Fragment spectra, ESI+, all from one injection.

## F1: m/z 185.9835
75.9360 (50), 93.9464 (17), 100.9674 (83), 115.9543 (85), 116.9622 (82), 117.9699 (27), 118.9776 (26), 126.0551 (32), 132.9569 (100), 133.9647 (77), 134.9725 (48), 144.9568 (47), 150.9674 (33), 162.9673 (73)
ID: Likely inorganic or metal-containing ion. (p = 0.80). RT = 0.5 min

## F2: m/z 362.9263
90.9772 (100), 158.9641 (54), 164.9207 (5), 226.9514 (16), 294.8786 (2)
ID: Probably not a sample metabolite as such: salt cluster ion, C5H5O10Na6+. (p = 0.94). RT = 0.5 min

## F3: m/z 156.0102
79.0183 (3), 80.0502 (5, C5H6N+ (loss of CO2S)), 92.0500 (76, C6H6N+ (loss of O2S)), 96.0448 (9, C5H6NO+ (loss of COS)), 96.0812 (3), 108.0448 (100, C6H6NO+ (loss of OS)), 110.0605 (49), 111.0446 (3), 113.1077 (3), 114.0553 (44), 115.0396 (4), 138.0552 (9), 138.0911 (5), 156.0115 (9, C6H6NO2S+ (precursor))
ID: Likely formula C6H5NO2S ([M+H]+, ion C6H6NO2S+). (p = 0.85). RT = 3.3 min

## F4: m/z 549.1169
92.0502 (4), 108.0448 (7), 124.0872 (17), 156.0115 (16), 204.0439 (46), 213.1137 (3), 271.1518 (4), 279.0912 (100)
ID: Small ions: 124.0872 C6H10N3+, 108.0448 C6H6NO+. Formula: undetermined. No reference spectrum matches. RT = 3.4 min

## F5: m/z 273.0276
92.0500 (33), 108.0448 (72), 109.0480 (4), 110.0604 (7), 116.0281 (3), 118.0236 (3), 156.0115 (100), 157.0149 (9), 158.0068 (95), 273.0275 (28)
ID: Small ions: 110.0604 C6H8NO+, 108.0448 C6H6NO+, 92.0500 C6H6N+. Formula: undetermined. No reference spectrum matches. RT = 3.4 min

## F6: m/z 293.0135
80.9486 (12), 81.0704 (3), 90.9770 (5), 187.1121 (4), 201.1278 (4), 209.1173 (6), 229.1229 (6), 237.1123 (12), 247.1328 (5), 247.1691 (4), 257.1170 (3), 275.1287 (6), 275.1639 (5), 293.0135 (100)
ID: Ion formula C9H10N4NaO2S2+; adduct and structure open. This ion alone may not settle the call. RT = 3.5 min

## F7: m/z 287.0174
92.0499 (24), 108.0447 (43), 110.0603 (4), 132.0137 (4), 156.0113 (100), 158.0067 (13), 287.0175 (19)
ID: Small ions: 108.0447 C6H6NO+. Formula: undetermined. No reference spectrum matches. RT = 3.7 min

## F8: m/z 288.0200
92.0499 (14, C6H6N+), 93.0532 (16), 108.0447 (36, C6H6NO+), 109.0481 (41), 110.0604 (4), 111.0638 (5), 132.0137 (4), 133.0177 (3), 156.0113 (81, C6H6NO2S+), 157.0149 (100), 158.0066 (10), 159.0103 (12, C4H5N3O2S+•), 288.0203 (34, C10H11ClN3O3S+ (precursor))
ID: Ion formula C10H11ClN3O3S+; adduct and structure open. (p = 0.92). RT = 3.7 min

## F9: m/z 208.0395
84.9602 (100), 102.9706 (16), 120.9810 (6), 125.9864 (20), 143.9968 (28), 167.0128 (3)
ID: Probably not a sample metabolite as such: calcium adduct ion, CaC7H10N3O2+. (p = 0.80). RT = 4.4 min

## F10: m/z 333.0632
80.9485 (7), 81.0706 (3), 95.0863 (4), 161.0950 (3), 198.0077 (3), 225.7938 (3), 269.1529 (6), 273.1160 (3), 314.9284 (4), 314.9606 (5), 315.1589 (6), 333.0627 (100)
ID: Ion formula C12H14N4NaO4S+; adduct and structure open. This ion alone may not settle the call. RT = 4.6 min

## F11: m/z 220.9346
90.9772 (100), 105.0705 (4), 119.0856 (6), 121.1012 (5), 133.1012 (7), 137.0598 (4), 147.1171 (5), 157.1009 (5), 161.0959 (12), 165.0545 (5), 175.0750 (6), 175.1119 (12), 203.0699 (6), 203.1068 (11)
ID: Formula: undetermined. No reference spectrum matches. RT = 4.7 min

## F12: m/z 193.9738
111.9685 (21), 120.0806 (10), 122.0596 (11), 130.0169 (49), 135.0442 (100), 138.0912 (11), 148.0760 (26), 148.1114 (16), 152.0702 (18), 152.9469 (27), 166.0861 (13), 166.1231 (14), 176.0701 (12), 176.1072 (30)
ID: Formula: undetermined. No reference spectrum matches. RT = 4.8 min

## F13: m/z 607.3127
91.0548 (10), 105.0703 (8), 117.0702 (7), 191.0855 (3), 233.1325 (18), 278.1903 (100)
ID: Small ions: 117.0702 C9H9+, 105.0703 C8H9+, 91.0548 C7H7+. Formula: undetermined. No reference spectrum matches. RT = 4.8 min

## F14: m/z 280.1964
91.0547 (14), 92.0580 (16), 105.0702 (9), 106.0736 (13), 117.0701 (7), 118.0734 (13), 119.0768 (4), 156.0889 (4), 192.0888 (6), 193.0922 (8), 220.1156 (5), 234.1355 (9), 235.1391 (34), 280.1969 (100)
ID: Neutral losses: C2H7N to 235.1391. Formula: undetermined. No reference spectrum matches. RT = 4.9 min

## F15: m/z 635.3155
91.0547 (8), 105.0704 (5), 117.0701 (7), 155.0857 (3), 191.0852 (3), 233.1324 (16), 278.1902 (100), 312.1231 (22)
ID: Small ions: 117.0701 C9H9+, 105.0704 C8H9+, 91.0547 C7H7+. Formula: undetermined. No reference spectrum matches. RT = 4.9 min

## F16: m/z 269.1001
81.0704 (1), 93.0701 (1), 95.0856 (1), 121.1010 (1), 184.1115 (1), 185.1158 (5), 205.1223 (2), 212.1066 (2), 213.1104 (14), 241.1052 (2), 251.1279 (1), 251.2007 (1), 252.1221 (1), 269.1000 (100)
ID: Neutral losses: CO to 241.1052. Small ions: 121.1010 C9H13+, 95.0856 C7H11+, 93.0701 C7H9+, 81.0704 C6H9+. Formula: undetermined. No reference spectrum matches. RT = 5.3 min

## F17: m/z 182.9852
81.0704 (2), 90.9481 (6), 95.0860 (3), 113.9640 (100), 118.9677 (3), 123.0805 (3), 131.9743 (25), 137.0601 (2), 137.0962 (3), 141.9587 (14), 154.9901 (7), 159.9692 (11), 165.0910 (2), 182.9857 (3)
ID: Likely inorganic or metal-containing ion. This scan alone may not settle the call. (p = 0.78). RT = 5.4 min

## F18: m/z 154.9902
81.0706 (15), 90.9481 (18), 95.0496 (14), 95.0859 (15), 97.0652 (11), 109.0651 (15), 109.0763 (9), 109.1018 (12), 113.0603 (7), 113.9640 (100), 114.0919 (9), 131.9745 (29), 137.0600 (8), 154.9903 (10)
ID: Probably not a sample metabolite as such: iron adduct ion, FeC4H7N2O+. (p = 0.92). RT = 5.5 min

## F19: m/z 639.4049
105.0702 (7, C8H9+), 119.0857 (8, C9H11+), 121.1015 (14, C9H13+), 149.0961 (100, C10H13O+), 165.0913 (6, C10H13O2+), 185.0960 (6, C13H13O+), 203.1426 (7, C14H19O+), 215.1432 (36, C15H19O+), 221.1538 (8, C14H21O2+), 223.1113 (16, C16H15O+), 255.1744 (7, C18H23O+), 281.1900 (12, C20H25O+), 345.2206 (7, C25H29O+), 639.4056 (9, C42H55O5+ (precursor))
ID: Ion formula probably C42H55O5+. (p = 0.58). RT = 5.5 min

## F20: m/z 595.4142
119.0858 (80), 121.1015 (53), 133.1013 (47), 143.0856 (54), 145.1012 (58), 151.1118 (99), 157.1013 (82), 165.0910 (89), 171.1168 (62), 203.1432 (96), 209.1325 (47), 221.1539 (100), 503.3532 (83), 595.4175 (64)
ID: Candidate ion formulas, none certain: C41H55O3+ (score 0.83, explains 100%); C33H59N2O5S+ (score 0.10, explains 100%). If right, neutral C41H54O3, [M+H]+. If C41H55O3+: assigned ions: 503.3532 C34H47O3+, 221.1539 C14H21O2+, 209.1325 C16H17+, 203.1432 C14H19O+, 171.1168 C13H15+, 165.0910 C10H13O2+, 157.1013 C12H13+, 151.1118 C10H15O+, 145.1012 C11H13+, 143.0856 C11H11+, 133.1013 C10H13+, 121.1015 C9H13+, 119.0858 C9H11+. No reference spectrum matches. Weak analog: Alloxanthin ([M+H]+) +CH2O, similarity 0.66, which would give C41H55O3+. RT = 5.8 min

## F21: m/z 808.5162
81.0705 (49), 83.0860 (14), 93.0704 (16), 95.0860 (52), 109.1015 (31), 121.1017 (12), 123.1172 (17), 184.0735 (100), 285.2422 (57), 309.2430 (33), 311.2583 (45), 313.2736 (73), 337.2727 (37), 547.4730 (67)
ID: Small ions: 123.1172 C9H15+, 121.1017 C9H13+, 109.1015 C8H13+, 95.0860 C7H11+, 93.0704 C7H9+, 83.0860 C6H11+, 81.0705 C6H9+. Formula: undetermined. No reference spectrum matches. RT = 6.0 min

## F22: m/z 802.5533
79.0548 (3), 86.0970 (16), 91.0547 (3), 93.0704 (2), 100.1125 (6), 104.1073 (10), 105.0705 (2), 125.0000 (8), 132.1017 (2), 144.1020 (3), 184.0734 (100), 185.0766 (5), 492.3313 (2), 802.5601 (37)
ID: Small ions: 104.1073 C5H14NO+, 100.1125 C6H14N+, 86.0970 C5H12N+. Formula: undetermined. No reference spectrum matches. RT = 6.0 min

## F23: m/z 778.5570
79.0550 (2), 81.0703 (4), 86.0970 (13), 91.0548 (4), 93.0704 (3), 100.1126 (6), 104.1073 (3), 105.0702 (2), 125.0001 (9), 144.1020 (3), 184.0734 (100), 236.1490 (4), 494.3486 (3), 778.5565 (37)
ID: Small ions: 100.1126 C6H14N+, 86.0970 C5H12N+. Formula: undetermined. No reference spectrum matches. RT = 6.0 min

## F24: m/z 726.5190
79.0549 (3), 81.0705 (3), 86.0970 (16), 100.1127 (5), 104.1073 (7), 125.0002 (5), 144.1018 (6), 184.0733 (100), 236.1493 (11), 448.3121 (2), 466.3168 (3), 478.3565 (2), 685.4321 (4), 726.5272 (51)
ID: Small ions: 104.1073 C5H14NO+, 100.1127 C6H14N+, 86.0970 C5H12N+. Formula: undetermined. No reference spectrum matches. RT = 6.0 min

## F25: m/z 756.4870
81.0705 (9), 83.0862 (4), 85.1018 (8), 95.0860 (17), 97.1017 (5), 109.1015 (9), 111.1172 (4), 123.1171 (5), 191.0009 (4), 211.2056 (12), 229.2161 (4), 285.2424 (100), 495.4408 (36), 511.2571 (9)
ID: Small ions: 109.1015 C8H13+, 97.1017 C7H13+, 95.0860 C7H11+, 85.1018 C6H13+, 81.0705 C6H9+. Formula: undetermined. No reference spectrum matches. RT = 6.0 min

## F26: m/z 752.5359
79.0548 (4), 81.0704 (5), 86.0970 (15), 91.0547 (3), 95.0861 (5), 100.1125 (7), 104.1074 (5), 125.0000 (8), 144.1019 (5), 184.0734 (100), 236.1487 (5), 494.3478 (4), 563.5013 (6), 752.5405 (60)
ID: Small ions: 100.1125 C6H14N+, 86.0970 C5H12N+. Formula: undetermined. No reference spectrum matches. RT = 6.0 min

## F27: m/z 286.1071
83.0860 (3), 84.0776 (3), 95.0859 (3), 146.1389 (3), 187.1116 (2), 212.1056 (3), 223.1335 (3), 268.0967 (100, C16H14NO3+ (loss of H2O)), 269.1369 (3), 286.1078 (55, C16H16NO4+ (precursor))
ID: Tentatively Coumarin 343, O=C(O)c1cc2cc3c4c(c2oc1=O)CCCN4CCC3 (C16H15NO4, [M+H]+). (p = 0.61). RT = 6.1 min.
Ranked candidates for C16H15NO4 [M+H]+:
- Coumarin 343, O=C(O)c1cc2cc3c4c(c2oc1=O)CCCN4CCC3: 61%
- Cc1ccc2c(c1)-c1[nH]c(=O)c(C(=O)O)cc1C(C)CO2: 12%
- not listed: 27%

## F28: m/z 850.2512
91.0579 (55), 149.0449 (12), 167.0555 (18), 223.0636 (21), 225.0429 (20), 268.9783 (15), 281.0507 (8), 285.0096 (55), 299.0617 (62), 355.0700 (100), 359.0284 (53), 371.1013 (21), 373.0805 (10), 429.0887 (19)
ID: Likely siloxane background ion. (p = 0.95). RT = 6.1 min

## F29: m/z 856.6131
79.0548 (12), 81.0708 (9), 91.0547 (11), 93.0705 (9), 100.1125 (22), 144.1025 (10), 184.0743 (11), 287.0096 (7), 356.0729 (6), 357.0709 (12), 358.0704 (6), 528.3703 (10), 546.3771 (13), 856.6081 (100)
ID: Small ions: 144.1025 C7H14NO2+, 100.1125 C6H14N+, 93.0705 C7H9+, 91.0547 C7H7+, 79.0548 C6H7+. Often a marker: 91.0547 (benzyl or tropylium); isomers are possible. Formula: undetermined. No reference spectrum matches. RT = 6.1 min

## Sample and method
Instrument: Q Exactive
Preparation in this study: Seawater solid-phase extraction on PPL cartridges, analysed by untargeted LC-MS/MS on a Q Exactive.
This injection: run type: pooled QC
Data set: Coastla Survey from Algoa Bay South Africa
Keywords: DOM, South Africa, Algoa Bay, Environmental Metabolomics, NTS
